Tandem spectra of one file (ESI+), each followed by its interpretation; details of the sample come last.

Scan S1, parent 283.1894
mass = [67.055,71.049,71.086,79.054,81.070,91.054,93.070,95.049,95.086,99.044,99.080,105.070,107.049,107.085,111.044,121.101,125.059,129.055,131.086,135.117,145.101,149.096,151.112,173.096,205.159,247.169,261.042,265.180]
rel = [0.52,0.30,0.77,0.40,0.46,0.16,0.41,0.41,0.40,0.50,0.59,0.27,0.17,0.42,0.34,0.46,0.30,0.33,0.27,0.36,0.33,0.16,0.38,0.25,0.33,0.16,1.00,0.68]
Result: Ion formula C16H27O4+; adduct and structure open. Confidence 1.00. Observed at 3.2 min.
Fragment ions: 265.180 C16H25O3+ (H2O lost); 247.169 C16H23O2+ (2 H2O lost); 205.159 C14H21O+ (C2H6O3 lost); 151.112 C10H15O+; 149.096 C10H13O+; 145.101 C11H13+; 135.117 C10H15+; 131.086 C10H11+; 129.055 C6H9O3+; 125.059 C7H9O2+; 121.101 C9H13+; 111.044 C6H7O2+; 107.085 C8H11+; 107.049 C7H7O+; 105.070 C8H9+; 99.080 C6H11O+; 99.044 C5H7O2+; 95.086 C7H11+; 95.049 C6H7O+; 93.070 C7H9+; 91.054 C7H7+; 81.070 C6H9+; 79.054 C6H7+; 71.086 C5H11+; 71.049 C4H7O+; 67.055 C5H7+

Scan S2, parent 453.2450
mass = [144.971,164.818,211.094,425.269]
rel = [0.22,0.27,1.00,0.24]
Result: Tentative composition C22H38NaO8+. Confidence 0.50. Observed at 3.2 min.
Fragment ions: 211.094 C9H16NaO4+

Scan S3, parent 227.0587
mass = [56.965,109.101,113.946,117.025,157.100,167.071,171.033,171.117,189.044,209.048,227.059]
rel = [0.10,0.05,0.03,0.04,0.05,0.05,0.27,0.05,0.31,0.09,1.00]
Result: Mass differences fit H2O to 209.048. Observed at 3.3 min.

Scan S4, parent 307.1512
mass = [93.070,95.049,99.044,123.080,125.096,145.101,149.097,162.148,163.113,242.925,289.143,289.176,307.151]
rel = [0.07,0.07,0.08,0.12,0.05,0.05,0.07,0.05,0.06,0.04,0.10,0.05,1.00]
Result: Tentative composition C15H24NaO5+. Confidence 0.65. Observed at 3.4 min.
Fragment ions: 307.151 C15H24NaO5+ (precursor); 163.113 C11H15O+; 149.097 C10H13O+; 145.101 C11H13+; 125.096 C8H13O+; 123.080 C8H11O+; 99.044 C5H7O2+; 95.049 C6H7O+; 93.070 C7H9+

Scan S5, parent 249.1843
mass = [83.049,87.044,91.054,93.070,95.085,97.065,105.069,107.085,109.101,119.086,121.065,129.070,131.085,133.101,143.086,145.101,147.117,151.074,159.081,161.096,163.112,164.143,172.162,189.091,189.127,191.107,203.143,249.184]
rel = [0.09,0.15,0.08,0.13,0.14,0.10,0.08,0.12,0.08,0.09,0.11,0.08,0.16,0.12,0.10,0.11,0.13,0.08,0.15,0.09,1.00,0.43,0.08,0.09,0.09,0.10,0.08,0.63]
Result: Likely formula C16H24O2 ([M+H]+, ion C16H25O2+). Confidence 0.82. Observed at 3.4 min.
Fragment ions: 249.184 C16H25O2+ (precursor); 203.143 C14H19O+ (C2H6O lost); 191.107 C12H15O2+ (C4H10 lost); 189.127 C13H17O+ (C3H8O lost); 163.112 C11H15O+ (C5H10O lost); 161.096 C11H13O+ (C5H12O lost); 151.074 C9H11O2+ (C7H14 lost); 147.117 C11H15+; 145.101 C11H13+; 133.101 C10H13+; 131.085 C10H11+; 129.070 C10H9+; 121.065 C8H9O+; 119.086 C9H11+; 109.101 C8H13+; 107.085 C8H11+; 105.069 C8H9+; 97.065 C6H9O+; 95.085 C7H11+; 93.070 C7H9+; 91.054 C7H7+; 87.044 C4H7O2+; 83.049 C5H7O+

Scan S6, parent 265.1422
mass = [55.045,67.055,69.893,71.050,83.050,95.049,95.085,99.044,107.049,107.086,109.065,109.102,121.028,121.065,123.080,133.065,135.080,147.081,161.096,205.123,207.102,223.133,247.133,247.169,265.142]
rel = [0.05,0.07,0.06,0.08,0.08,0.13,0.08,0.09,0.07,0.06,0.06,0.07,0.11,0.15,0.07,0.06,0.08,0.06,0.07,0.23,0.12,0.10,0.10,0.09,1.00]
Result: Tentative composition C15H21O4+. Confidence 0.84. Observed at 3.5 min.
Fragment ions: 265.142 C15H21O4+ (precursor); 247.133 C15H19O3+ (H2O lost); 223.133 C13H19O3+ (C2H2O lost); 207.102 C12H15O3+ (C3H6O lost); 205.123 C13H17O2+ (C2H4O2 lost); 161.096 C11H13O+; 147.081 C10H11O+; 135.080 C9H11O+; 133.065 C9H9O+; 123.080 C8H11O+; 121.065 C8H9O+; 121.028 C7H5O2+; 109.102 C8H13+; 109.065 C7H9O+; 107.086 C8H11+; 107.049 C7H7O+; 99.044 C5H7O2+; 95.085 C7H11+; 95.049 C6H7O+; 83.050 C5H7O+; 71.050 C4H7O+; 67.055 C5H7+

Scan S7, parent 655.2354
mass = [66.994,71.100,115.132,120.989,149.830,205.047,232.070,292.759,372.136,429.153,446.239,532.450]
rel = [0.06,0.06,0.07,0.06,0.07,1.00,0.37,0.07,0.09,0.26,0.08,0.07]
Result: Tentative composition C32H40NaO13+. Confidence 0.74. Observed at 3.5 min.
Fragment ions: 232.070 C11H13NaO4+•; 205.047 C9H10NaO4+; 120.989 C4H2NaO3+

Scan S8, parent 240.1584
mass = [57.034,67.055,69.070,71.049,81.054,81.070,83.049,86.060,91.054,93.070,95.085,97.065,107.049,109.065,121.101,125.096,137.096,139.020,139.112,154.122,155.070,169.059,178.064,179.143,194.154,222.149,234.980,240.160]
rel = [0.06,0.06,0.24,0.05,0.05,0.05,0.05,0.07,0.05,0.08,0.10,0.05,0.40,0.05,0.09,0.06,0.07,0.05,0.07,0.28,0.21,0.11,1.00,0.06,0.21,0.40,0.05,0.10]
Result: Mass differences fit H2O to 222.149, CH2O2 to 194.154. Low-mass fragments fit 154.122 C9H16NO+, 139.112 C9H15O+, 137.096 C9H13O+, 125.096 C8H13O+, 121.101 C9H13+, 109.065 C7H9O+, 107.049 C7H7O+, 95.085 C7H11+, 93.070 C7H9+, 91.054 C7H7+, 86.060 C4H8NO+, 83.049 C5H7O+, 69.070 C5H9+, 67.055 C5H7+, 57.034 C3H5O+. Observed at 3.7 min.

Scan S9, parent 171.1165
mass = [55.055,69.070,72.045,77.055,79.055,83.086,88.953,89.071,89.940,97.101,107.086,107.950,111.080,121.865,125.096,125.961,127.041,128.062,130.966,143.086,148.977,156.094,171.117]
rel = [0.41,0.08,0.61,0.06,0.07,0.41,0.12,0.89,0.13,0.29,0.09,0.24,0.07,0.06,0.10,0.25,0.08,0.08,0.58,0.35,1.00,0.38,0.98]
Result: Ion formula C13H15+; adduct and structure open. Another ion of the same compound would help confirm this. Observed at 3.8 min.

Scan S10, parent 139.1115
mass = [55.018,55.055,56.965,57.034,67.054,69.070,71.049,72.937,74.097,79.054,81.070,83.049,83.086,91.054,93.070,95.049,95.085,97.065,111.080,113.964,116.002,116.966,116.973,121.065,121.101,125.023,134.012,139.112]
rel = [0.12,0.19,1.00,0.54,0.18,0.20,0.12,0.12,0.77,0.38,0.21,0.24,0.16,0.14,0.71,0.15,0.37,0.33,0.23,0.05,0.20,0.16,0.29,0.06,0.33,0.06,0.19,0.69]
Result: Ion formula C9H15O+; adduct and structure open. Confidence 1.00. Observed at 3.8 min.
Chance of each structure: Trans,cis-2,6-Nonadienal, CCC=CCCC=CC=O as [M+H]+: 0.05; 4-Hydroxynonenal, CCCCCC(O)C=CC=O as [M+H-H2O]+: 0.05; 2-prop-2-enylcyclohexan-1-one, C=CCC1CCCCC1=O as [M+H]+: 0.03; something else: 0.87
Fragment ions: 139.112 C9H15O+ (precursor); 121.101 C9H13+ (H2O lost); 111.080 C7H11O+ (C2H4 lost); 97.065 C6H9O+ (C3H6 lost); 95.085 C7H11+ (C2H4O lost); 95.049 C6H7O+ (C3H8 lost); 93.070 C7H9+ (C2H6O lost); 91.054 C7H7+ (C2H8O lost); 83.086 C6H11+ (C3H4O lost); 83.049 C5H7O+ (C4H8 lost); 81.070 C6H9+ (C3H6O lost); 79.054 C6H7+ (C3H8O lost); 71.049 C4H7O+ (C5H8 lost); 69.070 C5H9+ (C4H6O lost); 67.054 C5H7+ (C4H8O lost); 57.034 C3H5O+ (C6H10 lost); 55.055 C4H7+ (C5H8O lost); 55.018 C3H3O+ (C6H12 lost)

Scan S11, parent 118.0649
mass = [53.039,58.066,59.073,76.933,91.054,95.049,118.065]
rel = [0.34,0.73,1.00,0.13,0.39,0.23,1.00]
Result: Ion formula C8H8N+; adduct and structure open. Observed at 3.9 min.

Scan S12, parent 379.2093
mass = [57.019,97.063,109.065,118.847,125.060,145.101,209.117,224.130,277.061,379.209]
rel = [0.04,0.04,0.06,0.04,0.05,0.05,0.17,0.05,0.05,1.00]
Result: Low-mass fragments fit 145.101 C11H13+, 125.060 C7H9O2+, 109.065 C7H9O+. Observed at 3.9 min.

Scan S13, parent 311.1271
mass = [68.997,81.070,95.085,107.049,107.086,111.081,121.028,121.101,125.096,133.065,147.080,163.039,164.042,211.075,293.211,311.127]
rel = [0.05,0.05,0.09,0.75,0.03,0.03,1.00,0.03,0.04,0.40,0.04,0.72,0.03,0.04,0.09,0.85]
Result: Likely formula C19H18O4 ([M+H]+, ion C19H19O4+). Confidence 0.82. Observed at 4.2 min.
Chance of each structure for C19H18O4 [M+H]+: O=C1C=C(c2ccc(O)cc2)OC(CCc2ccc(O)cc2)C1: 0.09; 5-hydroxy-1,7-bis(4-hydroxyphenyl)hepta-4,6-dien-3-one, O=C(C=C(O)C=Cc1ccc(O)cc1)CCc1ccc(O)cc1: 0.04; something else: 0.87
Fragment ions: 311.127 C19H19O4+ (precursor); 163.039 C9H7O3+; 133.065 C9H9O+; 125.096 C8H13O+; 121.028 C7H5O2+; 107.049 C7H7O+; 95.085 C7H11+; 81.070 C6H9+; 68.997 C3HO2+

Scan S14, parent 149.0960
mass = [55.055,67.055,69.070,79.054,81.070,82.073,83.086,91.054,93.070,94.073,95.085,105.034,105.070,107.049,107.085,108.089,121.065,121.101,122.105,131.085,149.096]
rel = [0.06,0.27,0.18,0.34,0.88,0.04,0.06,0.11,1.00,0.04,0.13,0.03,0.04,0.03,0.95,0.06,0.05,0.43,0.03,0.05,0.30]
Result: Tentative composition C10H13O+. This scan alone may not settle the call. Confidence 0.80. Observed at 4.4 min.
Fragment ions: 149.096 C10H13O+ (precursor); 131.085 C10H11+ (H2O lost); 121.101 C9H13+ (CO lost); 121.065 C8H9O+ (C2H4 lost); 107.085 C8H11+ (C2H2O lost); 105.070 C8H9+ (C2H4O lost); 95.085 C7H11+ (C3H2O lost); 93.070 C7H9+ (C3H4O lost); 91.054 C7H7+ (C3H6O lost); 83.086 C6H11+ (C4H2O lost); 81.070 C6H9+ (C4H4O lost); 79.054 C6H7+ (C4H6O lost); 69.070 C5H9+ (C5H4O lost); 67.055 C5H7+ (C5H6O lost); 55.055 C4H7+ (C6H6O lost)

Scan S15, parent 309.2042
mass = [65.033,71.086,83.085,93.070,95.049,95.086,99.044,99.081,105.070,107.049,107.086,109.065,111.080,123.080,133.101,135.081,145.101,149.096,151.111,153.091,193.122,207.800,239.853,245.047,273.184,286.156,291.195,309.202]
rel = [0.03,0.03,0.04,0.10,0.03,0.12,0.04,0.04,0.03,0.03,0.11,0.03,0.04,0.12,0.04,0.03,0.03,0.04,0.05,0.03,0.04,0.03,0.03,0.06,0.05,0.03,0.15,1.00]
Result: Mass differences fit 2 H2O to 273.184. Low-mass fragments fit 151.111 C10H15O+, 133.101 C10H13+, 123.080 C8H11O+, 111.080 C7H11O+, 109.065 C7H9O+, 107.086 C8H11+, 107.049 C7H7O+, 105.070 C8H9+, 99.081 C6H11O+, 99.044 C5H7O2+, 95.086 C7H11+, 95.049 C6H7O+, 93.070 C7H9+, 83.085 C6H11+, 71.086 C5H11+. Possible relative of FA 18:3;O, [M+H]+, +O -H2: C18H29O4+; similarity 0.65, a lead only. Observed at 4.4 min.

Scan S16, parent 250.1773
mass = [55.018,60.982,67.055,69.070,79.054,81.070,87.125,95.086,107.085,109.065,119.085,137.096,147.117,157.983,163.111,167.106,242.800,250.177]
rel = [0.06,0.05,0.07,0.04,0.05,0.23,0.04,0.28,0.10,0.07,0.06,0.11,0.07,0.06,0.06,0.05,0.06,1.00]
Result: Likely formula C13H25NO2 ([M+Na]+, ion C13H25NNaO2+). Another ion of the same compound would help confirm this. Confidence 0.79. Observed at 4.7 min.
Fragment ions: 250.177 C13H25NNaO2+ (precursor); 167.106 C10H15O2+ (C3H10NNa lost); 163.111 C11H15O+ (C2H10NNaO lost); 147.117 C11H15+; 137.096 C9H13O+; 119.085 C9H11+; 109.065 C7H9O+; 107.085 C8H11+; 95.086 C7H11+; 81.070 C6H9+; 79.054 C6H7+; 69.070 C5H9+; 67.055 C5H7+; 55.018 C3H3O+

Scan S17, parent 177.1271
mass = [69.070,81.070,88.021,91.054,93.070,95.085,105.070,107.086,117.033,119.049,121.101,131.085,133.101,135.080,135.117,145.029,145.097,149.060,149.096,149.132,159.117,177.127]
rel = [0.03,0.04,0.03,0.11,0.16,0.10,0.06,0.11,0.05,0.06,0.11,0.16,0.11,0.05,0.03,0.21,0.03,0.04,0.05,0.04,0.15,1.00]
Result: Ion formula C12H17O+; adduct and structure open. Confidence 1.00. Observed at 4.9 min.
Fragment ions: 177.127 C12H17O+ (precursor); 159.117 C12H15+ (H2O lost); 149.132 C11H17+ (CO lost); 149.096 C10H13O+ (C2H4 lost); 135.117 C10H15+ (C2H2O lost); 135.080 C9H11O+ (C3H6 lost); 133.101 C10H13+ (C2H4O lost); 131.085 C10H11+ (C2H6O lost); 121.101 C9H13+ (C3H4O lost); 119.049 C8H7O+ (C4H10 lost); 107.086 C8H11+ (C4H6O lost); 105.070 C8H9+ (C4H8O lost); 95.085 C7H11+ (C5H6O lost); 93.070 C7H9+ (C5H8O lost); 91.054 C7H7+ (C5H10O lost); 81.070 C6H9+ (C6H8O lost); 69.070 C5H9+

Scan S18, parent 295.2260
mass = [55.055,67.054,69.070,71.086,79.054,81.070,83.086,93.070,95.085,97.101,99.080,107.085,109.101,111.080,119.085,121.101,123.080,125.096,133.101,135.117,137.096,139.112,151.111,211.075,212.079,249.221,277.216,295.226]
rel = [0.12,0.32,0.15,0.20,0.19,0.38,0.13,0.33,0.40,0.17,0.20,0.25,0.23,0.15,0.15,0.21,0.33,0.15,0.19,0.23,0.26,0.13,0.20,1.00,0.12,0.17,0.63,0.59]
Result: Likely formula C18H30O3 ([M+H]+, ion C18H31O3+). Confidence 0.94. Observed at 4.9 min.
Fragment ions: 295.226 C18H31O3+ (precursor); 277.216 C18H29O2+ (H2O lost); 249.221 C17H29O+ (CH2O2 lost); 151.111 C10H15O+; 139.112 C9H15O+; 137.096 C9H13O+; 135.117 C10H15+; 133.101 C10H13+; 125.096 C8H13O+; 123.080 C8H11O+; 121.101 C9H13+; 119.085 C9H11+; 111.080 C7H11O+; 109.101 C8H13+; 107.085 C8H11+; 99.080 C6H11O+; 97.101 C7H13+; 95.085 C7H11+; 93.070 C7H9+; 83.086 C6H11+; 81.070 C6H9+; 79.054 C6H7+; 71.086 C5H11+; 69.070 C5H9+; 67.054 C5H7+; 55.055 C4H7+

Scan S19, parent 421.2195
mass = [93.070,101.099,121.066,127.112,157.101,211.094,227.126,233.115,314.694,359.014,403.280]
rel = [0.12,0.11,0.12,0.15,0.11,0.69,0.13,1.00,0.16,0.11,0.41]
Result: Likely formula C21H34O7 ([M+Na]+, ion C21H34NaO7+). This scan alone may not settle the call. Confidence 0.88. Observed at 4.9 min.
Fragment ions: 233.115 C12H18NaO3+; 227.126 C10H20NaO4+; 211.094 C9H16NaO4+; 157.101 C12H13+; 127.112 C8H15O+; 93.070 C7H9+

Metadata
Source: Homo sapiens
Instrument: Q Exactive
Study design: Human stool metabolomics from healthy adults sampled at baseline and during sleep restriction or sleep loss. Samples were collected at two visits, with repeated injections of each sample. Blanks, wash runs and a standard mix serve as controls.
This injection: material: stool; method: C18 reverse phase, positive mode, Q Exactive; time: visit 1; treatment: sleep restriction/sleep loss; extract: ethanol-water (9:1)
Title: ONR Primary - Stool
